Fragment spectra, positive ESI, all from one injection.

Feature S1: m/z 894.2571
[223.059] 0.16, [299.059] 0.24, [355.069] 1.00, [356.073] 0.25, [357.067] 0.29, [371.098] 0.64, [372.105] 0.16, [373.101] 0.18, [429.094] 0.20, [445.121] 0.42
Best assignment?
Likely siloxane background ion. A better scan would help confirm this. Elutes at 408 s.

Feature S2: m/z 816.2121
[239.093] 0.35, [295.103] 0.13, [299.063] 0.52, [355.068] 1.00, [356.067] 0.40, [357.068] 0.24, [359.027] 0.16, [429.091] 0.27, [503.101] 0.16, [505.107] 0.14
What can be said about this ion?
Likely siloxane background ion. A better scan would help confirm this. Elutes at 408 s.

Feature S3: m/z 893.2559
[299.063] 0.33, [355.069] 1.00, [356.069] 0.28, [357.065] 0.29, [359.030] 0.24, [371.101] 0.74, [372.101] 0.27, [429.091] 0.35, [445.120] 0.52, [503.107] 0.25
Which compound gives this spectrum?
Likely siloxane background ion. A better scan would help confirm this. Elutes at 409 s.

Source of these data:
Sample origin: Homo sapiens
Mass spectrometer: maXis
Study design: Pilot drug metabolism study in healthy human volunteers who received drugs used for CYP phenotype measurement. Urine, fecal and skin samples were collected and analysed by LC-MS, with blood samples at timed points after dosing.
Run type: standard
Title: DrugMetabolism
